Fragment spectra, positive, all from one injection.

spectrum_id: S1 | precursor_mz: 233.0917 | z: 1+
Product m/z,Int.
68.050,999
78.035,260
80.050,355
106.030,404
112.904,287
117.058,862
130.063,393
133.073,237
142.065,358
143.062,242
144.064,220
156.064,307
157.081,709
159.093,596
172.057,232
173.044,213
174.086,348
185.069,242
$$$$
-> Ion formula probably C12H13N2O3+. RT = 0.6 min.
Assigned peaks: 185.069: C11H9N2O+; 156.064: C7H10NO3+; 144.064: C6H10NO3+; 142.065: C10H8N+; 106.030: C6H4NO+; 80.050: C5H6N+; 78.035: C5H4N+; 68.050: C4H6N+

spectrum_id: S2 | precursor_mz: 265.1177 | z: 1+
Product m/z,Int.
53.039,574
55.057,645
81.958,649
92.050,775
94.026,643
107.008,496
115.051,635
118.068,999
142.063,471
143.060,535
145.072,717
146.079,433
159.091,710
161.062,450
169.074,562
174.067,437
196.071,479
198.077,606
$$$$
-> Ion C13H17N2O4+, likely [M+H]+ of C13H16N2O4; structure open. This scan alone may not settle the call. RT = 0.9 min.
Assigned peaks: 198.077: C9H12NO4+; 159.091: C10H11N2+; 143.060: C9H7N2+; 115.051: C4H7N2O2+; 92.050: C6H6N+; 53.039: C4H5+

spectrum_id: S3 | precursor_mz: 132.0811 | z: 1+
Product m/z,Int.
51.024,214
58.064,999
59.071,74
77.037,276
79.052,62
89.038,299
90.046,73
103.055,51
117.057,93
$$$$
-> Composition C9H10N+; not identified further. RT = 0.9 min

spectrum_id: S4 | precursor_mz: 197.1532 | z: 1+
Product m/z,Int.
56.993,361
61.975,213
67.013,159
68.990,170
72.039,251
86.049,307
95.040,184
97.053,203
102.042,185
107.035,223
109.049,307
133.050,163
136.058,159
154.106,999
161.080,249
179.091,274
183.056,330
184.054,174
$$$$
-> Ion formula probably C12H21O2+. This scan alone may not settle the call. Much of the strong signal is not assigned to this ion. RT = 1.4 min

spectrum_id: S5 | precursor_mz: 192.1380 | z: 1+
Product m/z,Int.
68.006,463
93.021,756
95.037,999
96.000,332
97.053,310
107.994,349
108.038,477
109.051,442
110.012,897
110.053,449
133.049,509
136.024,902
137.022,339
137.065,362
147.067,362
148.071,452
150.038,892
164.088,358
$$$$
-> Ion formula probably C12H18NO+. Much of the strong signal is not assigned to this ion. RT = 1.5 min

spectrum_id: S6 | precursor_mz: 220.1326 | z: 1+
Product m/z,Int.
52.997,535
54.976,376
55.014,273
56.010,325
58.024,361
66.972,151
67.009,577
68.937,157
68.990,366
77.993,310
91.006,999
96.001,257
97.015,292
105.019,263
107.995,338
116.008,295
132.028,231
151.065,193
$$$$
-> Ion formula probably C13H18NO2+. Much of the strong signal is not assigned to this ion. RT = 1.6 min

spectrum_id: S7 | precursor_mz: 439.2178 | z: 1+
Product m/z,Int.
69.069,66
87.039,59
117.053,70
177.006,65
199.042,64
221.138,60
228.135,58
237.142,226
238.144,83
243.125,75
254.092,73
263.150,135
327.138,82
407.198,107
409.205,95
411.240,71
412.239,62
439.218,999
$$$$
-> Losses from the precursor: CH2O to 409.205. Fragments with one fitting formula: 117.053 C5H9O3+, 69.069 C5H9+. RT = 1.6 min

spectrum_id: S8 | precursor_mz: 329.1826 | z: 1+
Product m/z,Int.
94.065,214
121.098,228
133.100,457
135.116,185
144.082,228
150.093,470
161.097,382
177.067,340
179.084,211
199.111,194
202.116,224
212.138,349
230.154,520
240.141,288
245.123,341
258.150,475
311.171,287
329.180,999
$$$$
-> Losses from the precursor: H2O to 311.171. Fragments with one fitting formula: 94.065 C6H8N+. RT = 1.6 min

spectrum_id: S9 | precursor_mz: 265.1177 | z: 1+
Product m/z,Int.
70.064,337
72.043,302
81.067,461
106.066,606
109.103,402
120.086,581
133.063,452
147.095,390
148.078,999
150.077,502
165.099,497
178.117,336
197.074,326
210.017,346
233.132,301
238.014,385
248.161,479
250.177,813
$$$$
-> Ion formula probably C13H17N2O4+. This scan alone may not settle the call. Much of the strong signal is not assigned to this ion. RT = 1.6 min

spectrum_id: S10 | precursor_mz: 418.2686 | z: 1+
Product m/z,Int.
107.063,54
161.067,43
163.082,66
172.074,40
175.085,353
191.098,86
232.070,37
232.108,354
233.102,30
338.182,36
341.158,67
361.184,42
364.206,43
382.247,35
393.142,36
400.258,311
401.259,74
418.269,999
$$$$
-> Losses from the precursor: H2O to 400.258. Ranked ion formulas (unconfirmed): C23H36N3O4+ (score 0.56, explains 66%); C19H42NNaO5P+ (score 0.08, explains 72%). If right, neutral C23H35N3O4, [M+H]+. Under C23H36N3O4+: fragments: 400.258 C23H34N3O3+, 382.247 C23H32N3O2+, 338.182 C20H24N3O2+, 232.108 C12H14N3O2+, 232.070 C11H10N3O3+, 175.085 C10H11N2O+, 172.074 C11H10NO+. RT = 1.7 min

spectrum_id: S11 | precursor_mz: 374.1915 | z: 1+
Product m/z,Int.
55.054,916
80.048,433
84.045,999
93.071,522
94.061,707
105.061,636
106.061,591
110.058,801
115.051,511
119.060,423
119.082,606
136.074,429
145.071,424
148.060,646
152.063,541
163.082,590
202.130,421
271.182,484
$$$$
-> Fragments with one fitting formula: 93.071 C7H9+, 84.045 C4H6NO+, 55.054 C4H7+. Possible markers: 84.045 (glutamate or glutamine fragment). RT = 1.7 min

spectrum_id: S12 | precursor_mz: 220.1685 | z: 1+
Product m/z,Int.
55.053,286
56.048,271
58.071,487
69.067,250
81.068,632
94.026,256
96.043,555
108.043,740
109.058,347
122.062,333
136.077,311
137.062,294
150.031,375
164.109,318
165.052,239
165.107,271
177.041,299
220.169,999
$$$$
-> Ion formula probably C14H22NO+. Much of the strong signal is not assigned to this ion. RT = 1.7 min

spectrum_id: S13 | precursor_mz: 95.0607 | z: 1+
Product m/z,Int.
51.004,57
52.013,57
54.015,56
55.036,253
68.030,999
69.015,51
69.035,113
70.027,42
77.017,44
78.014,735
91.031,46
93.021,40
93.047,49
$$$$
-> Ion formula probably C5H7N2+. This scan alone may not settle the call. Much of the strong signal is not assigned to this ion. RT = 1.7 min

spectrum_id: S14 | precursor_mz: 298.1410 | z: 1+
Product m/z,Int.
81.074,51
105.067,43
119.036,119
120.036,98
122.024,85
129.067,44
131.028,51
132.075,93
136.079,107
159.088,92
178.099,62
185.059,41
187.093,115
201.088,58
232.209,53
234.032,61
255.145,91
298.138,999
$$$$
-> No annotation. RT = 1.8 min

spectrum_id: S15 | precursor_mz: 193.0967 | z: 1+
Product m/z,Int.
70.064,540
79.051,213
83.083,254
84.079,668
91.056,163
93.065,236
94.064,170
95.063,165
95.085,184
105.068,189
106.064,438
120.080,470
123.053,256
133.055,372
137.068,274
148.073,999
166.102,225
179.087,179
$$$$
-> Ion formula probably C10H13N2O2+. This scan alone may not settle the call. Much of the strong signal is not assigned to this ion. RT = 1.8 min

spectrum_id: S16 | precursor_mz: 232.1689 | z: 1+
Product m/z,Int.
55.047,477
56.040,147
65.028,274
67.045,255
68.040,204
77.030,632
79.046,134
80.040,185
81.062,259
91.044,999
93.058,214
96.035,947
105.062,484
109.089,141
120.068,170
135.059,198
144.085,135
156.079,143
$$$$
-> No annotation. RT = 1.8 min

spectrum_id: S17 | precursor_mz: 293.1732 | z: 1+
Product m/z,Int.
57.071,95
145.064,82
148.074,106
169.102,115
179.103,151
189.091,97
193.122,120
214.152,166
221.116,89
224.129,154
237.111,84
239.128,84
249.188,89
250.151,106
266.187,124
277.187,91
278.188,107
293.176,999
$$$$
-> Losses from the precursor: C4H8 to 237.111. Fragments with one fitting formula: 57.071 C4H9+. RT = 1.9 min

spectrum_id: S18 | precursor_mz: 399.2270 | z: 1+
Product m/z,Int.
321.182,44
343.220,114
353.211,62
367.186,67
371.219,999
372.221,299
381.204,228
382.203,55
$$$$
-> Ranked ion formulas (unconfirmed): C23H31N2O4+ (score 0.69, explains 57%). If right, neutral C23H30N2O4, [M+H]+. RT = 2.0 min

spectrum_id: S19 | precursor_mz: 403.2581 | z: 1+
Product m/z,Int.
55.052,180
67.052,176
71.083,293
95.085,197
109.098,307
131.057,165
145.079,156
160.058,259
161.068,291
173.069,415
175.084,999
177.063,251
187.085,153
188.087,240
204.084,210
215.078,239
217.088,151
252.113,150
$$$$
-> No confident match or formula. RT = 2.0 min

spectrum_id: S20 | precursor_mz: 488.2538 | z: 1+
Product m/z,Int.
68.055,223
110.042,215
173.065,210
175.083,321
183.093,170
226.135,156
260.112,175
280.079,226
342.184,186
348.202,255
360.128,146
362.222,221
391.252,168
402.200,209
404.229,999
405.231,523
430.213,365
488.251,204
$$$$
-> Not annotated. RT = 2.1 min

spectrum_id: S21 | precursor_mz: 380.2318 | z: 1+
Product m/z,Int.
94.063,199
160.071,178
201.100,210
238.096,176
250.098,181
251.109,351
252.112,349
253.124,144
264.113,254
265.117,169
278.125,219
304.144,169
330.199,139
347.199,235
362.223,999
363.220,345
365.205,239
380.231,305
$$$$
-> Ion formula probably C23H30N3O2+. RT = 2.1 min.
Assigned peaks: 380.231: C23H30N3O2+ (precursor); 362.223: C23H28N3O+; 278.125: C17H16N3O+; 264.113: C16H14N3O+; 253.124: C17H17O2+; 252.112: C15H14N3O+; 250.098: C15H12N3O+; 238.096: C14H12N3O+; 201.100: C12H13N2O+; 94.063: C6H8N+

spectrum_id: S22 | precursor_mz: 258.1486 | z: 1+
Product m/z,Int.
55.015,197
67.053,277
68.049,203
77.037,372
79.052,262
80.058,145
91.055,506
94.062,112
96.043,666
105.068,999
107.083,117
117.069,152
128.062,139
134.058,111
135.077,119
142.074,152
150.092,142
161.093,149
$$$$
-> Ion formula probably C16H20NO2+. This scan alone may not settle the call. RT = 2.1 min.
Assigned peaks: 150.092: C9H12NO+; 117.069: C9H9+; 105.068: C8H9+; 96.043: C5H6NO+; 91.055: C7H7+; 79.052: C6H7+; 68.049: C4H6N+; 67.053: C5H7+

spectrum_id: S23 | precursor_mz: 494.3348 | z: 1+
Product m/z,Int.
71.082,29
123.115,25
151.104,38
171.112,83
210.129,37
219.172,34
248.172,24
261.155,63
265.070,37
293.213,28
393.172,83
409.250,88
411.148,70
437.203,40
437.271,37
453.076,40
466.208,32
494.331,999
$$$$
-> Ion formula probably C24H48NO9+. This ion alone may not settle the call. RT = 2.2 min

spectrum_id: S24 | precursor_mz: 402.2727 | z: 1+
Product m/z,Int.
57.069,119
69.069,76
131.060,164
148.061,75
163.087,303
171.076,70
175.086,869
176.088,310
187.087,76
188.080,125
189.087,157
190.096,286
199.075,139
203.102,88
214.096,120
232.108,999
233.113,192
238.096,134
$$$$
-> Fragments with one fitting formula: 69.069 C5H9+, 57.069 C4H9+. RT = 2.2 min

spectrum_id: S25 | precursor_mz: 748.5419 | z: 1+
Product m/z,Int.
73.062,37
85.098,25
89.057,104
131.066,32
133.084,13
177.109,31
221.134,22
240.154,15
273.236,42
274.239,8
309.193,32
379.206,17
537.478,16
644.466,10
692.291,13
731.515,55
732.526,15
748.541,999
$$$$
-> Ion formula probably C36H78NO14+. This scan alone may not settle the call. RT = 2.3 min

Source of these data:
Species: Antarctic bacteria
MS platform: Agilent QTOF
Preparation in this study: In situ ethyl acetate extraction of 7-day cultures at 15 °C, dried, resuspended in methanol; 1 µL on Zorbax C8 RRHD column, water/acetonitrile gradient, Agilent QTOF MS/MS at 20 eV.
Treatment: untreated control
Medium: CGA
Data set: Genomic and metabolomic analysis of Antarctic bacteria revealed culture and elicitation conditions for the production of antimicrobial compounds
